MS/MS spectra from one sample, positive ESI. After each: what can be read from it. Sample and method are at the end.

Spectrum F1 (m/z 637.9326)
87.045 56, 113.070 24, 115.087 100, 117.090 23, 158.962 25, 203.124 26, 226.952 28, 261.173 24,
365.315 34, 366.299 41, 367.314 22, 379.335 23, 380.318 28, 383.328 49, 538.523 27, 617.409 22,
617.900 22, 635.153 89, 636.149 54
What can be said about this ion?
Small ions: 115.087 C5H11N2O+, 87.045 C4H7O2+. RT 564 s.

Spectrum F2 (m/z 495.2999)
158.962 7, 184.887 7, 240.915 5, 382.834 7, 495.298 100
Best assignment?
Ion formula probably C33H39N2O2+. A better scan would help confirm this. RT 571 s.

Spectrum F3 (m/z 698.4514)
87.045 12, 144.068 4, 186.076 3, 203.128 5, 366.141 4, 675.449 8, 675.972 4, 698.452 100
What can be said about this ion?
Likely siloxane background ion. A better scan would help confirm this. RT 581 s.

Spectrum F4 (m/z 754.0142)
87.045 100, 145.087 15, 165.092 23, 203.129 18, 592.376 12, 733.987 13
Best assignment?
Small ions: 165.092 C10H13O2+, 87.045 C4H7O2+. RT 597 s.

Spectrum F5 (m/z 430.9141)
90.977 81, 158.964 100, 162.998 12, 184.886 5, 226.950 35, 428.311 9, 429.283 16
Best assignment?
Reads as salt cluster ion (C6H6O12Na7+). RT 682 s.

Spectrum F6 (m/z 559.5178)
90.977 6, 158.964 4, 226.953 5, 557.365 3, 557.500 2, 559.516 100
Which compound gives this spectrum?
Likely inorganic or metal-containing ion. A better scan would help confirm this. RT 693 s.

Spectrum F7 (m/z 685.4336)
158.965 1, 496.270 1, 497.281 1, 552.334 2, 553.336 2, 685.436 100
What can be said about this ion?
Tentatively Tris(2,4-di-tert-butylphenyl)phosphate, CC(C)(C)c1ccc(OP(=O)(Oc2ccc(C(C)(C)C)cc2C(C)(C)C)Oc2ccc(C(C)(C)C)cc2C(C)(C)C)c(C(C)(C)C)c1 (C42H63O4P, [M+Na]+). This ion alone may not settle the call. RT 694 s.
Peak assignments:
496.270 = C28H42NaO4P+•
685.436 = C42H63NaO4P+ (precursor)

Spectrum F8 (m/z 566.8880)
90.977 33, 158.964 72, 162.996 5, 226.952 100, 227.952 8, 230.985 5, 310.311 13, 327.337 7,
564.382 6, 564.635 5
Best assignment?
Likely inorganic or metal-containing ion. RT 697 s.

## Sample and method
Species: Mus musculus
MS platform: maXis
Preparation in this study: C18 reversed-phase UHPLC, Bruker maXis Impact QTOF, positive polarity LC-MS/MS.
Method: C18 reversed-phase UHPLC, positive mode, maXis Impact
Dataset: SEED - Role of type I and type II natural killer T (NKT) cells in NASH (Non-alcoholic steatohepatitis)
